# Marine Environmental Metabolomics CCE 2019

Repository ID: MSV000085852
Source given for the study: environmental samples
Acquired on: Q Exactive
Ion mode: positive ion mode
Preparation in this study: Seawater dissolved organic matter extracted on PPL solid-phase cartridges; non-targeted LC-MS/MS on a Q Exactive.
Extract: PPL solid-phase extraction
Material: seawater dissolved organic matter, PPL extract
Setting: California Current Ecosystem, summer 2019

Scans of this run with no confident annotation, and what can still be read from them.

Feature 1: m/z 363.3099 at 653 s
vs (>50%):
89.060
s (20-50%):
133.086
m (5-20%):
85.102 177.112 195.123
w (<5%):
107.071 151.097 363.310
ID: [M+H]+ of C20H42O5; a weak lead is 3,6,9,12-Tetraoxatetracosan-1-ol, CCCCCCCCCCCCOCCOCCOCCOCCO or something close to it. Estimated probability 0.58.
Possible structures for C20H42O5 [M+H]+ (probability): 3,6,9,12-Tetraoxatetracosan-1-ol, CCCCCCCCCCCCOCCOCCOCCOCCO, p=0.30; 2-[2-[2-[2-(3-methylundecoxy)ethoxy]ethoxy]ethoxy]ethanol, CCCCCCCCC(C)CCOCCOCCOCCOCCO, p=0.03; not listed, p=0.67
Fragment ions: 85.102 C6H13+; 107.071 C4H11O3+; 151.097 C6H15O4+; 195.123 C8H19O5+; 363.310 C20H43O5+ (precursor)

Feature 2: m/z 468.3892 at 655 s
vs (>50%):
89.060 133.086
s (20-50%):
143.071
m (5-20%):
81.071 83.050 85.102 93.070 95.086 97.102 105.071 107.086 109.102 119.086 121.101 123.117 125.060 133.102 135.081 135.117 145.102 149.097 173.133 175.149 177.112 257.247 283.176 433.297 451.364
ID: [M+NH4]+ of C24H50O7; a weak lead is Hexaethylene glycol monododecyl ether, CCCCCCCCCCCCOCCOCCOCCOCCOCCOCCO or something close to it. Estimated probability 0.51.
Possible structures for C24H50O7 [M+NH4]+ (probability): Hexaethylene glycol monododecyl ether, CCCCCCCCCCCCOCCOCCOCCOCCOCCOCCO, p=0.22; not listed, p=0.78
Fragment ions: 81.071 C6H9+; 83.050 C5H7O+; 85.102 C6H13+; 93.070 C7H9+; 95.086 C7H11+; 97.102 C7H13+; 105.071 C8H9+; 107.086 C8H11+; 109.102 C8H13+; 119.086 C9H11+; 121.101 C9H13+; 123.117 C9H15+; 125.060 C7H9O2+; 133.102 C10H13+; 135.081 C9H11O+; 135.117 C10H15+; 143.071 C7H11O3+; 145.102 C11H13+; 149.097 C10H13O+; 173.133 C13H17+; 175.149 C13H19+; 283.176 C12H27O7+; 451.364 C24H51O7+

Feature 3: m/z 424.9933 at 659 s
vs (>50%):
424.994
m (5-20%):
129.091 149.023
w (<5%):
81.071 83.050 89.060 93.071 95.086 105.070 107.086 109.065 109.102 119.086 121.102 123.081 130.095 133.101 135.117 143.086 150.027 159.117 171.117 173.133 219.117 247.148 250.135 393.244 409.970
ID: Low-mass fragments fit 173.133 C13H17+, 171.117 C13H15+, 159.117 C12H15+, 143.086 C11H11+, 133.101 C10H13+, 129.091 C7H13O2+, 123.081 C8H11O+, 121.102 C9H13+, 119.086 C9H11+, 109.102 C8H13+, 109.065 C7H9O+, 107.086 C8H11+, 105.070 C8H9+, 95.086 C7H11+, 93.071 C7H9+, 89.060 C4H9O2+, 83.050 C5H7O+, 81.071 C6H9+. Often a marker: 89.060 (polyethylene glycol unit); isomers are possible. No formula scored well. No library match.

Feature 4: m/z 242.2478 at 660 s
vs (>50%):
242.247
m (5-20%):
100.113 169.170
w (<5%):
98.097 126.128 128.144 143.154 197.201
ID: Likely formula C15H31NO ([M+H]+, ion C15H32NO+). Estimated probability 0.78.
Fragment ions: 98.097 C6H12N+; 100.113 C6H14N+; 126.128 C8H16N+; 128.144 C8H18N+; 242.247 C15H32NO+ (precursor)

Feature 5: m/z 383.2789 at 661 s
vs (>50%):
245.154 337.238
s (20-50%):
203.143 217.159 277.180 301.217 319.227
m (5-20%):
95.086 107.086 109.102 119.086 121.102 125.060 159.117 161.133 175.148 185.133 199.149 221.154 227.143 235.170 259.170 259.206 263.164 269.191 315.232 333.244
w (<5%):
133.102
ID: Likely formula C22H38O5 ([M+H]+, ion C22H39O5+). Estimated probability 0.85.
Fragment ions: 95.086 C7H11+; 107.086 C8H11+; 109.102 C8H13+; 119.086 C9H11+; 121.102 C9H13+; 125.060 C7H9O2+; 133.102 C10H13+; 159.117 C12H15+; 161.133 C12H17+; 175.148 C13H19+; 185.133 C14H17+; 199.149 C15H19+; 203.143 C14H19O+; 221.154 C14H21O2+; 235.170 C15H23O2+; 269.191 C19H25O+; 301.217 C20H29O2+; 315.232 C21H31O2+; 319.227 C20H31O3+; 333.244 C21H33O3+; 337.238 C20H33O4+

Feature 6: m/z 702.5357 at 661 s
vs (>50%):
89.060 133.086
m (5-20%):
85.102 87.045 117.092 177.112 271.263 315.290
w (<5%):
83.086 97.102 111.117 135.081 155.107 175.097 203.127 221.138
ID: Likely formula C35H72O12 ([M+NH4]+, ion C35H76NO12+). Estimated probability 0.79.
Possible structures for C35H72O12 [M+NH4]+ (probability): CCCCCCCCCCCCCOCCOCCOCCOCCOCCOCCOCCOCCOCCOCCOCCO, p=0.47; CC(C)CCCCCCCCCCOCCOCCOCCOCCOCCOCCOCCOCCOCCOCCOCCO, p=0.04; not listed, p=0.49
Fragment ions: 83.086 C6H11+; 85.102 C6H13+; 87.045 C4H7O2+; 89.060 C4H9O2+; 117.092 C6H13O2+; 133.086 C6H13O3+; 177.112 C8H17O4+; 315.290 C19H39O3+

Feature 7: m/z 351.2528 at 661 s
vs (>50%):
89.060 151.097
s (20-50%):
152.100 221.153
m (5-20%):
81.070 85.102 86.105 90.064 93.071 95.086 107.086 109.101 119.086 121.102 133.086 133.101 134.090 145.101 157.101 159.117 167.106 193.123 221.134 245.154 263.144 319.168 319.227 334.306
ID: Ion formula probably C21H35O4+. Another ion of the same compound would help confirm this. Estimated probability 0.76.
Fragment ions: 81.070 C6H9+; 85.102 C6H13+; 93.071 C7H9+; 95.086 C7H11+; 107.086 C8H11+; 109.101 C8H13+; 119.086 C9H11+; 121.102 C9H13+; 133.101 C10H13+; 145.101 C11H13+; 151.097 C6H15O4+; 157.101 C12H13+; 159.117 C12H15+; 193.123 C12H17O2+; 319.227 C20H31O3+

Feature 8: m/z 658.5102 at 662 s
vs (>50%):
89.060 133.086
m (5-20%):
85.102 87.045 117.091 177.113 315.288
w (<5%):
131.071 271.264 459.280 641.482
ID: [M+NH4]+ of C33H68O11; a weak lead is C13-Alcohol-10-ethoxylate, CCCCCCCCCCCCCOCCOCCOCCOCCOCCOCCOCCOCCOCCOCCO or something close to it. Estimated probability 0.52.
Possible structures for C33H68O11 [M+NH4]+ (probability): C13-Alcohol-10-ethoxylate, CCCCCCCCCCCCCOCCOCCOCCOCCOCCOCCOCCOCCOCCOCCO, p=0.41; CC(C)CCCCCCCCCCOCCOCCOCCOCCOCCOCCOCCOCCOCCOCCO, p=0.05; not listed, p=0.54
Fragment ions: 85.102 C6H13+; 87.045 C4H7O2+; 89.060 C4H9O2+; 117.091 C6H13O2+; 133.086 C6H13O3+; 177.113 C8H17O4+; 271.264 C17H35O2+

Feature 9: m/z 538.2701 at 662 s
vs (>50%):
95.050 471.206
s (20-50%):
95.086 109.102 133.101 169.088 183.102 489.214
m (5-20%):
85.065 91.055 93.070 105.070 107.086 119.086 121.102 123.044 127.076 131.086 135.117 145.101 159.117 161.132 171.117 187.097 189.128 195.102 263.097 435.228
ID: Low-mass fragments fit 171.117 C13H15+, 159.117 C12H15+, 145.101 C11H13+, 135.117 C10H15+, 133.101 C10H13+, 131.086 C10H11+, 127.076 C7H11O2+, 123.044 C7H7O2+, 121.102 C9H13+, 119.086 C9H11+, 109.102 C8H13+, 107.086 C8H11+, 105.070 C8H9+, 95.086 C7H11+, 95.050 C6H7O+, 93.070 C7H9+, 91.055 C7H7+, 85.065 C5H9O+. No formula scored well. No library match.

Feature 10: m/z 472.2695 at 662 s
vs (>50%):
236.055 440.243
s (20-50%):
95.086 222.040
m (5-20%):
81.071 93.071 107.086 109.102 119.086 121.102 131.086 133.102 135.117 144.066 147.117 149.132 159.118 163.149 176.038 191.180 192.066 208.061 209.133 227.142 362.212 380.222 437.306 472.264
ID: Likely formula C27H37NO6 ([M+H]+, ion C27H38NO6+). Estimated probability 0.86.
Fragment ions: 81.071 C6H9+; 93.071 C7H9+; 95.086 C7H11+; 107.086 C8H11+; 109.102 C8H13+; 119.086 C9H11+; 121.102 C9H13+; 131.086 C10H11+; 133.102 C10H13+; 135.117 C10H15+; 144.066 C6H10NO3+; 147.117 C11H15+; 149.132 C11H17+; 159.118 C12H15+; 163.149 C12H19+; 191.180 C14H23+; 192.066 C10H10NO3+; 208.061 C10H10NO4+; 209.133 C16H17+; 222.040 C10H8NO5+; 236.055 C11H10NO5+; 362.212 C24H28NO2+; 380.222 C21H32O6+•; 440.243 C26H34NO5+

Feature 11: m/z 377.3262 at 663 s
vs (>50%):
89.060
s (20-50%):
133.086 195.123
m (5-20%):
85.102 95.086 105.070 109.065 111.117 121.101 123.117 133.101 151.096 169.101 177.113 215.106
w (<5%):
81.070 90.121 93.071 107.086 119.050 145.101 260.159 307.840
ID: [M+H]+ of C21H44O5; a weak lead is 2-[2-[2-(2-tridecoxyethoxy)ethoxy]ethoxy]ethanol, CCCCCCCCCCCCCOCCOCCOCCOCCO or something close to it. Class: Organooxygen compounds. Estimated probability 0.60.
Possible structures for C21H44O5 [M+H]+ (probability): 2-[2-[2-(2-tridecoxyethoxy)ethoxy]ethoxy]ethanol, CCCCCCCCCCCCCOCCOCCOCCOCCO, p=0.60; not listed, p=0.40
Fragment ions: 81.070 C6H9+; 85.102 C6H13+; 93.071 C7H9+; 95.086 C7H11+; 105.070 C8H9+; 107.086 C8H11+; 109.065 C7H9O+; 111.117 C8H15+; 121.101 C9H13+; 123.117 C9H15+; 133.101 C10H13+; 145.101 C11H13+; 151.096 C6H15O4+; 195.123 C8H19O5+

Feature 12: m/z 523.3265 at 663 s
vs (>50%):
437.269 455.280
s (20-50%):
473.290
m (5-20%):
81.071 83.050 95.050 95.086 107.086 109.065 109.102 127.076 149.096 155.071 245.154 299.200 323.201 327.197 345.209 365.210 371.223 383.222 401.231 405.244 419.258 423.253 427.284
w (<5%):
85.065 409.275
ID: Likely formula C29H46O8 ([M+H]+, ion C29H47O8+). Estimated probability 0.89.
Fragment ions: 81.071 C6H9+; 83.050 C5H7O+; 85.065 C5H9O+; 95.050 C6H7O+; 95.086 C7H11+; 107.086 C8H11+; 109.065 C7H9O+; 109.102 C8H13+; 127.076 C7H11O2+; 149.096 C10H13O+; 155.071 C8H11O3+; 245.154 C16H21O2+; 405.244 C27H33O3+; 409.275 C27H37O3+; 423.253 C27H35O4+; 437.269 C28H37O4+; 455.280 C28H39O5+; 473.290 C28H41O6+

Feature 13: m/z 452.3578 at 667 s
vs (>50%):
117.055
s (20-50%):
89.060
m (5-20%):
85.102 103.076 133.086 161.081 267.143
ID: [M+NH4]+ of C23H46O7; a weak lead is CCCCCCCCCCCCOCCOCCOCCOCCOCC(=O)OC or something close to it. Class: Carboxylic acids and derivatives. Estimated probability 0.61.
Possible structures for C23H46O7 [M+NH4]+ (probability): CCCCCCCCCCCCOCCOCCOCCOCCOCC(=O)OC, p=0.61; not listed, p=0.39
Fragment ions: 85.102 C6H13+; 89.060 C4H9O2+; 103.076 C5H11O2+; 117.055 C5H9O3+; 133.086 C6H13O3+; 161.081 C7H13O4+

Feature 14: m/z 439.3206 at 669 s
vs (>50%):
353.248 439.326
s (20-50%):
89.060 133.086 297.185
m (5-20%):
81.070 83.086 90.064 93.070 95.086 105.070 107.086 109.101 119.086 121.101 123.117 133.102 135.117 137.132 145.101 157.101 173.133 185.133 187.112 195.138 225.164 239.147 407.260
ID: Low-mass fragments fit 173.133 C13H17+, 157.101 C12H13+, 145.101 C11H13+, 137.132 C10H17+, 133.102 C10H13+, 123.117 C9H15+, 121.101 C9H13+, 119.086 C9H11+, 109.101 C8H13+, 107.086 C8H11+, 105.070 C8H9+, 95.086 C7H11+, 93.070 C7H9+, 89.060 C4H9O2+, 83.086 C6H11+, 81.070 C6H9+. Often a marker: 89.060 (polyethylene glycol unit); isomers are possible. No formula scored well. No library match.

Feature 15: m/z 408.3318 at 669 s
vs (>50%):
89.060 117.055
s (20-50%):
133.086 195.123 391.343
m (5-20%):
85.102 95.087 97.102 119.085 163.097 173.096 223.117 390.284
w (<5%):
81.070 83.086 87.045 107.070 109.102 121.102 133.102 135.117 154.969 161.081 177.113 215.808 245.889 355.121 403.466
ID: [M+NH4]+ of C21H42O6; a weak lead is methyl 2-[2-[2-(2-dodecoxyethoxy)ethoxy]ethoxy]acetate, CCCCCCCCCCCCOCCOCCOCCOCC(=O)OC or something close to it. Class: Carboxylic acids and derivatives. Estimated probability 0.66.
Possible structures for C21H42O6 [M+NH4]+ (probability): methyl 2-[2-[2-(2-dodecoxyethoxy)ethoxy]ethoxy]acetate, CCCCCCCCCCCCOCCOCCOCCOCC(=O)OC, p=0.66; not listed, p=0.34
Fragment ions: 81.070 C6H9+; 85.102 C6H13+; 87.045 C4H7O2+; 95.087 C7H11+; 97.102 C7H13+; 107.070 C4H11O3+; 117.055 C5H9O3+; 119.085 C9H11+; 121.102 C9H13+; 133.102 C10H13+; 135.117 C10H15+; 161.081 C7H13O4+; 163.097 C7H15O4+; 173.096 C12H13O+; 195.123 C8H19O5+

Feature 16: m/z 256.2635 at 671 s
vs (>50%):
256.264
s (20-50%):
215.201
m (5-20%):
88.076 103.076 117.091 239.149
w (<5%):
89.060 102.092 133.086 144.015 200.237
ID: Ion formula probably C16H34NO+.

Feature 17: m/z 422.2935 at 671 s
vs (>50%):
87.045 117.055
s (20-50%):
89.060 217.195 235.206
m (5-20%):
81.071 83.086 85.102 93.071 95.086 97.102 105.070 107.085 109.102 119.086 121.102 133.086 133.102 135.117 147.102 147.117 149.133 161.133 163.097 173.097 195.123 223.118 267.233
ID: Likely formula C21H40O5S ([M+NH4]+, ion C21H44NO5S+). This scan alone may not settle the call. Estimated probability 0.73.
Fragment ions: 81.071 C6H9+; 83.086 C6H11+; 85.102 C6H13+; 87.045 C4H7O2+; 93.071 C7H9+; 95.086 C7H11+; 97.102 C7H13+; 105.070 C8H9+; 107.085 C8H11+; 109.102 C8H13+; 117.055 C5H9O3+; 119.086 C9H11+; 121.102 C9H13+; 133.102 C10H13+; 135.117 C10H15+; 147.102 C7H15O3+; 147.117 C11H15+; 149.133 C11H17+; 161.133 C12H17+; 163.097 C7H15O4+; 173.097 C12H13O+; 195.123 C8H19O5+; 217.195 C16H25+; 267.233 C17H31O2+

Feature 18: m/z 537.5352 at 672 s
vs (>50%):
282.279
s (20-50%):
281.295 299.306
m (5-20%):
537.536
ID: Likely N-[2-(hexadecanoylamino)ethyl]hexadecanamide, CCCCCCCCCCCCCCCC(=O)NCCNC(=O)CCCCCCCCCCCCCCC or a close isomer (C34H68N2O2, [M+H]+). Class: Fatty Acyls. Estimated probability 0.73.
Possible structures for C34H68N2O2 [M+H]+ (probability): N-[2-(hexadecanoylamino)ethyl]hexadecanamide, CCCCCCCCCCCCCCCC(=O)NCCNC(=O)CCCCCCCCCCCCCCC, p=0.73; 2-hexyl-N-[2-(2-hexyldecanoylamino)ethyl]decanamide, CCCCCCCCC(CCCCCC)C(=O)NCCNC(=O)C(CCCCCC)CCCCCCCC, p=0.04; not listed, p=0.23
Fragment ions: 281.295 C18H37N2+; 282.279 C18H36NO+; 299.306 C18H39N2O+; 537.536 C34H69N2O2+ (precursor)

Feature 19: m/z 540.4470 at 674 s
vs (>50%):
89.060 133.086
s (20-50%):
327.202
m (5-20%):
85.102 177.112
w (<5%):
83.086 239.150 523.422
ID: [M+NH4]+ of C28H58O8; a weak lead is CCCCCCCCCCCCCCOCCOCCOCCOCCOCCOCCOCCO or something close to it. Estimated probability 0.60.
Possible structures for C28H58O8 [M+NH4]+ (probability): CCCCCCCCCCCCCCOCCOCCOCCOCCOCCOCCOCCO, p=0.60; not listed, p=0.40
Fragment ions: 85.102 C6H13+; 239.150 C10H23O6+; 327.202 C14H31O8+; 523.422 C28H59O8+
